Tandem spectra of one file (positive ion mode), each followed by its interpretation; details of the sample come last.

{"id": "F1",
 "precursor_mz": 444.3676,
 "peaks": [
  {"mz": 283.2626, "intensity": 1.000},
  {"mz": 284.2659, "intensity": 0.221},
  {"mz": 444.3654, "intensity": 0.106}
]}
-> Tentative composition C25H50NO5+. Confidence 0.81. tR 8.5 min.
Peaks:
- 283.2626 C18H35O2+ (C7H15NO3 lost)
- 444.3654 C25H50NO5+ precursor

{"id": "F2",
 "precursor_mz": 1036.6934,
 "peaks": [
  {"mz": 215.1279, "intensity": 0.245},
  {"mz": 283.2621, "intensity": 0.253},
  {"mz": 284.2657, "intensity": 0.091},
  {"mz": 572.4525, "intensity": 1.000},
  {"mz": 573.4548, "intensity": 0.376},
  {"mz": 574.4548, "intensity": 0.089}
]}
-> [M+H]+ of C53H93N7O13; a weak lead is Surfactin C, CC(C)CCCCCCCCCC1CC(O)=NC(CCC(=O)O)C(O)=NC(CC(C)C)C(O)=NC(CC(C)C)C(O)=NC(C(C)C)C(O)=NC(CC(=O)O)C(O)=NC(CC(C)C)C(O)=NC(CC(C)C)C(=O)O1 or something close to it. Confidence 0.65. tR 8.6 min.
Ranked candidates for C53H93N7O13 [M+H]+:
- Surfactin C, CC(C)CCCCCCCCCC1CC(O)=NC(CCC(=O)O)C(O)=NC(CC(C)C)C(O)=NC(CC(C)C)C(O)=NC(C(C)C)C(O)=NC(CC(=O)O)C(O)=NC(CC(C)C)C(O)=NC(CC(C)C)C(=O)O1, p=47%
- none of these, p=53%

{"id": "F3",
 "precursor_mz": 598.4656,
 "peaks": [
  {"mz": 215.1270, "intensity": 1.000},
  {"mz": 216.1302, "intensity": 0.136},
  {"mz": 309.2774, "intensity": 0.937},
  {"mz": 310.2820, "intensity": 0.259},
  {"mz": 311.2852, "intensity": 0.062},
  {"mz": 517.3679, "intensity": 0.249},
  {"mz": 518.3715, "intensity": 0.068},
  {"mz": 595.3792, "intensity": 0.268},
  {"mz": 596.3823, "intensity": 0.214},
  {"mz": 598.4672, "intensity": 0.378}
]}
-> Tentative composition C31H65O10+. The selected precursor is its M+1 isotope peak. Confidence 0.56. tR 8.8 min.

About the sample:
Species named by the depositors: Homo sapiens
Mass spectrometer: maXis
Health: no asthma
Material: child mattress dust
Project: Mattress Dust
Tags: asthma
